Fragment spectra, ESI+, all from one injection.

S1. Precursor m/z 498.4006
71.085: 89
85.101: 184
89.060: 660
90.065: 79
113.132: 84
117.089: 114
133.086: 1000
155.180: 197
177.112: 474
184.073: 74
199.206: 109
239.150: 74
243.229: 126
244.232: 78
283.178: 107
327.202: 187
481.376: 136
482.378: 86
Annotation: [M+NH4]+ of C25H52O8; a weak lead is CCCCCCCCCCCOCCOCCOCCOCCOCCOCCOCCO or something close to it. Likely class: Organooxygen compounds. Estimated probability 0.54. Retention 7.5 min.
Chance of each structure for C25H52O8 [M+NH4]+: CCCCCCCCCCCOCCOCCOCCOCCOCCOCCOCCO 54%; none of these 46%
Peaks: m/z 327.202 C14H31O8+; m/z 239.150 C10H23O6+; m/z 199.206 C13H27O+; m/z 177.112 C8H17O4+; m/z 155.180 C11H23+; m/z 113.132 C8H17+; m/z 89.060 C4H9O2+; m/z 85.101 C6H13+; m/z 71.085 C5H11+

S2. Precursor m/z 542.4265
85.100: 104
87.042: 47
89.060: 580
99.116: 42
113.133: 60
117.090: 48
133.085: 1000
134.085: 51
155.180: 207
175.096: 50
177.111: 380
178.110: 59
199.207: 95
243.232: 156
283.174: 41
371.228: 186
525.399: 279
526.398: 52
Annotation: Tentative composition C27H60NO9+. The call may need more than this one scan. Estimated probability 0.64. Retention 7.5 min.
Chance of each structure for C27H56O9 [M+NH4]+: CCCOC(C)COC(C)COC(C)COC(C)COC(C)COC(C)COC(C)COC(C)CO 11%; CC(O)COC(C)COC(C)COC(C)COC(C)COC(C)COC(C)COC(C)COC(C)C (in silico) 8%; none of these 81%
Peaks: m/z 525.399 C27H57O9+ (NH3 lost); m/z 371.228 C16H35O9+; m/z 283.174 C12H27O7+; m/z 243.232 C15H31O2+; m/z 177.111 C8H17O4+; m/z 175.096 C8H15O4+; m/z 117.090 C6H13O2+; m/z 113.133 C8H17+; m/z 89.060 C4H9O2+; m/z 85.100 C6H13+

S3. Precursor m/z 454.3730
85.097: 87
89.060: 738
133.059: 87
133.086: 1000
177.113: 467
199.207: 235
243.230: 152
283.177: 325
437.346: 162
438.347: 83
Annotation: [M+NH4]+ of C23H48O7; a weak lead is CCCCCCCCCCCOCCOCCOCCOCCOCCOCCO or something close to it. Likely class: Organooxygen compounds. Estimated probability 0.64. Retention 7.5 min.
Chance of each structure for C23H48O7 [M+NH4]+: CCCCCCCCCCCOCCOCCOCCOCCOCCOCCO 64%; none of these 36%
Peaks: m/z 437.346 C23H49O7+ (NH3 lost); m/z 177.113 C8H17O4+; m/z 89.060 C4H9O2+

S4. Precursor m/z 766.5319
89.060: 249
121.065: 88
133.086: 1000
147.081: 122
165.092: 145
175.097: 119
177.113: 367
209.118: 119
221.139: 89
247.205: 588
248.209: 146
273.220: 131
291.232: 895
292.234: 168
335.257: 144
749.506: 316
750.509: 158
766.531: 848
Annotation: Tentative composition C39H76NO13+. Estimated probability 0.59. Retention 7.6 min.
Chance of each structure for C39H72O13 [M+NH4]+: CCCCCCCCCc1ccc(OCCOCCOCCOCCOCCOCCOCCOCCOCCOCCOCCOCCO)cc1 48%; none of these 52%
Peaks: m/z 766.531 C39H76NO13+ precursor; m/z 749.506 C39H73O13+ (NH3 lost); m/z 335.257 C21H35O3+; m/z 291.232 C19H31O2+; m/z 247.205 C17H27O+; m/z 221.139 C10H21O5+; m/z 209.118 C12H17O3+; m/z 177.113 C8H17O4+; m/z 175.097 C8H15O4+; m/z 165.092 C10H13O2+; m/z 147.081 C10H11O+; m/z 121.065 C8H9O+; m/z 89.060 C4H9O2+

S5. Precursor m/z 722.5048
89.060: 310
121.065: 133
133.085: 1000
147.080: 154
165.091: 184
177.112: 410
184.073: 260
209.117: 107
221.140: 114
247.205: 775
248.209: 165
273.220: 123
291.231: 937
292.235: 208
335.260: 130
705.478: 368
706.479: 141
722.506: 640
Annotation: [M+NH4]+ of C37H68O12; a weak lead is CCCCCCCCCc1ccc(OCCOCCOCCOCCOCCOCCOCCOCCOCCOCCOCCO)cc1 or something close to it. Estimated probability 0.52. Retention 7.6 min.
Chance of each structure for C37H68O12 [M+NH4]+: CCCCCCCCCc1ccc(OCCOCCOCCOCCOCCOCCOCCOCCOCCOCCOCCO)cc1 27%; CCCCCCC(C)(C)c1ccc(OCCOCCOCCOCCOCCOCCOCCOCCOCCOCCOCCO)cc1 14%; CCC(C)CCC(CC)c1ccc(OCCOCCOCCOCCOCCOCCOCCOCCOCCOCCOCCO)cc1 3%; none of these 56%
Peaks: m/z 722.506 C37H72NO12+ precursor; m/z 705.478 C37H69O12+ (NH3 lost); m/z 335.260 C24H33N+•; m/z 291.231 C19H31O2+; m/z 273.220 C19H29O+; m/z 247.205 C17H27O+; m/z 221.140 C13H19NO2+•; m/z 209.117 C12H17O3+; m/z 184.073 C9H12O4+•; m/z 177.112 C8H17O4+; m/z 165.091 C10H13O2+; m/z 147.080 C10H11O+; m/z 121.065 C8H9O+; m/z 89.060 C4H9O2+

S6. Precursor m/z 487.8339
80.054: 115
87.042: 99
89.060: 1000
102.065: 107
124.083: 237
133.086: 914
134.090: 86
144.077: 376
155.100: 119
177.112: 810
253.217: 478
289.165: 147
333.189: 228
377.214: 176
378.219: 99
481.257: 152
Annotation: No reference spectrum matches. No formula scored well. Small ions: 144.077 C5H10N3O2+, 89.060 C4H9O2+. Retention 7.7 min.

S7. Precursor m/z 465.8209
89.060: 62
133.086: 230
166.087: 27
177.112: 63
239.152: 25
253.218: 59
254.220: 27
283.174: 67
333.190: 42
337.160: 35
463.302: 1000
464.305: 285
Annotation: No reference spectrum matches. No formula scored well. Small ions: 89.060 C4H9O2+. Retention 7.8 min.

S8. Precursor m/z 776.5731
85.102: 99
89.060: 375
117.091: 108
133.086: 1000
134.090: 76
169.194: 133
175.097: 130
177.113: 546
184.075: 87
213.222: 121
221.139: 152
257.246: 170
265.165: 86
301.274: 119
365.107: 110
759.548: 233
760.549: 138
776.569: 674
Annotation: [M+NH4]+ of C38H78O14; a weak lead is CCCCCCCCCCCCOCCOCCOCCOCCOCCOCCOCCOCCOCCOCCOCCOCCOCCO or something close to it. Likely class: Organooxygen compounds. Estimated probability 0.52. Retention 7.8 min.
Chance of each structure for C38H78O14 [M+NH4]+: CCCCCCCCCCCCOCCOCCOCCOCCOCCOCCOCCOCCOCCOCCOCCOCCOCCO 37%; none of these 63%
Peaks: m/z 776.569 C38H82NO14+ precursor; m/z 759.548 C38H79O14+ (NH3 lost); m/z 301.274 C18H37O3+; m/z 265.165 C12H25O6+; m/z 221.139 C10H21O5+; m/z 213.222 C14H29O+; m/z 184.075 C12H10NO+; m/z 177.113 C8H17O4+; m/z 175.097 C8H15O4+; m/z 169.194 C12H25+; m/z 117.091 C6H13O2+; m/z 89.060 C4H9O2+; m/z 85.102 C6H13+

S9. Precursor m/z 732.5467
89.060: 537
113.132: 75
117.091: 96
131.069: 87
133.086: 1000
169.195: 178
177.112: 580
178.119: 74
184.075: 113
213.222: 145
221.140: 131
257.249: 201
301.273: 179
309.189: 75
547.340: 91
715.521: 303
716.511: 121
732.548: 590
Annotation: [M+NH4]+ of C36H74O13; a weak lead is CCCCCCCCCCCCOCCOCCOCCOCCOCCOCCOCCOCCOCCOCCOCCOCCO or something close to it. Likely class: Organooxygen compounds. Estimated probability 0.52. Retention 7.8 min.
Chance of each structure for C36H74O13 [M+NH4]+: CCCCCCCCCCCCOCCOCCOCCOCCOCCOCCOCCOCCOCCOCCOCCOCCO 42%; none of these 58%
Peaks: m/z 732.548 C36H78NO13+ precursor; m/z 715.521 C36H75O13+ (NH3 lost); m/z 301.273 C18H37O3+; m/z 221.140 C13H19NO2+•; m/z 213.222 C14H29O+; m/z 184.075 C12H10NO+; m/z 177.112 C8H17O4+; m/z 169.195 C12H25+; m/z 131.069 C6H11O3+; m/z 117.091 C6H13O2+; m/z 113.132 C8H17+; m/z 89.060 C4H9O2+

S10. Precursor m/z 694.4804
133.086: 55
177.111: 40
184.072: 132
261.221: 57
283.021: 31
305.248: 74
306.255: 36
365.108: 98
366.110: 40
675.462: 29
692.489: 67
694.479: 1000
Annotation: Tentative composition C39H69NO7P+. Estimated probability 0.72. Retention 7.8 min.
Peaks: m/z 694.479 C39H69NO7P+ precursor; m/z 675.462 C39H66NO6P+•; m/z 305.248 C20H33O2+; m/z 261.221 C18H29O+; m/z 184.072 C5H15NO4P+

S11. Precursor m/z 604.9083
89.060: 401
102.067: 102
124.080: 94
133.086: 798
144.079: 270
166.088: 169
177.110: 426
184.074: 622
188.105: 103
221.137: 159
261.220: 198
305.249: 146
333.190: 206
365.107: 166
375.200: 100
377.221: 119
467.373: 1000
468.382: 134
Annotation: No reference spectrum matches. No formula scored well. Small ions: 89.060 C4H9O2+. Retention 8.0 min.

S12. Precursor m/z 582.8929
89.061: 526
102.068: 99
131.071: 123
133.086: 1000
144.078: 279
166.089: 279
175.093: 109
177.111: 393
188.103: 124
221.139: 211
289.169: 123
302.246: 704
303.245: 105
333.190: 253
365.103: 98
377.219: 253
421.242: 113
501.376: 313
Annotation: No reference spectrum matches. No formula scored well. Small ions: 131.071 C6H11O3+, 89.061 C4H9O2+. Retention 8.0 min.

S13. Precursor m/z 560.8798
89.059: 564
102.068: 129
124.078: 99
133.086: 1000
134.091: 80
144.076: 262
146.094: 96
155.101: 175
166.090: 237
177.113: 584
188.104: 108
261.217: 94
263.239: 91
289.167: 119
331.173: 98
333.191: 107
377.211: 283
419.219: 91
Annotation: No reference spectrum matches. No formula scored well. Small ions: 144.076 C5H10N3O2+, 89.059 C4H9O2+. Retention 8.0 min.

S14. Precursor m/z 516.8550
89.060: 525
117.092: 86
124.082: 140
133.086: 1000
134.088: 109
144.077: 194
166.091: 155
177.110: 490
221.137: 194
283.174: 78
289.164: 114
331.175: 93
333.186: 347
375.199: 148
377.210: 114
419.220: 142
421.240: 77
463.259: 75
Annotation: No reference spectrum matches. No formula scored well. Small ions: 89.060 C4H9O2+. Retention 8.0 min.

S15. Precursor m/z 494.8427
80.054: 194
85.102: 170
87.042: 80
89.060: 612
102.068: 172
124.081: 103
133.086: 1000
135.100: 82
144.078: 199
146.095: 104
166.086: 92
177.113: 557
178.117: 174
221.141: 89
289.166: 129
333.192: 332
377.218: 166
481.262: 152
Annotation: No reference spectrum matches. No formula scored well. Small ions: 89.060 C4H9O2+, 85.102 C6H13+. Retention 8.1 min.

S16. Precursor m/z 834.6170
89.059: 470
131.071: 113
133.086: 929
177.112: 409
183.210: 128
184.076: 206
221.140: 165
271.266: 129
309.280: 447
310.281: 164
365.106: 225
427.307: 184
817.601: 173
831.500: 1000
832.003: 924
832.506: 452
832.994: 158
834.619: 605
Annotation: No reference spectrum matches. No formula scored well. Small ions: 131.071 C6H11O3+, 89.059 C4H9O2+. Retention 8.1 min.

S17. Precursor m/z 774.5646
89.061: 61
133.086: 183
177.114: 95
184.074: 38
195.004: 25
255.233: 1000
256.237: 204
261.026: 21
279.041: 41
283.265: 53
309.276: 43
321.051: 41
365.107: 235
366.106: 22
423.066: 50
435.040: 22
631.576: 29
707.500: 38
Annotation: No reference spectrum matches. No formula scored well. Small ions: 89.061 C4H9O2+. Retention 8.1 min.

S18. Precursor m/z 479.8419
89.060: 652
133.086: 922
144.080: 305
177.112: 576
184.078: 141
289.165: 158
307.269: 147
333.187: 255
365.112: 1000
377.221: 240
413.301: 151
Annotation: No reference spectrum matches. No formula scored well. Small ions: 144.080 C10H10N+, 89.060 C4H9O2+. Retention 8.4 min.

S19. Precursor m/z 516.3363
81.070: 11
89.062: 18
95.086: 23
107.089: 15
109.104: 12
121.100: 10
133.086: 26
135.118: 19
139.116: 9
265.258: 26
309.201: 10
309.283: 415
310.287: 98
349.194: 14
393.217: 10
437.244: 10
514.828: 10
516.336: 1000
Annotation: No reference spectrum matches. No formula scored well. Small ions: 95.086 C7H11+. Retention 8.8 min.

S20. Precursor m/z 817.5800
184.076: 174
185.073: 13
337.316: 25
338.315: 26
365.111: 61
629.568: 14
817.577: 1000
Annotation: A weak lead: PS 38:2, C44H82NO10P, [M+H]+. What was isolated is the M+1 isotope of that ion. Estimated probability 0.51. Retention 9.5 min.

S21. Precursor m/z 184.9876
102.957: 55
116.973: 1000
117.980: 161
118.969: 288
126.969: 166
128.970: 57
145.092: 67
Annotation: Likely inorganic or metal-containing ion. This scan alone may not settle the call. Estimated probability 0.78. Retention 11.2 min.

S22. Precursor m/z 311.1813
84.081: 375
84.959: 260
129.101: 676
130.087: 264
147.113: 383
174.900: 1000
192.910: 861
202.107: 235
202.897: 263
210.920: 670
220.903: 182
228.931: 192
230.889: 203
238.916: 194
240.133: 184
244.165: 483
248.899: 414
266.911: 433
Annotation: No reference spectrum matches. No formula scored well. Small ions: 147.113 C6H15N2O2+, 130.087 C6H12NO2+, 84.081 C5H10N+. Retention 13.3 min.

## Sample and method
Source given for the study: food metagenome
Mass spectrometer: maXis
Run details: extract: ethanol-water (9:1); food category: food_source_plant; method: C18 reverse phase UHPLC, ESI positive, Bruker maXis impact HD; material: Infant_formula_NFS; setting: liquid
Study: GFOP - Food - Beverage - Data set 1
MassIVE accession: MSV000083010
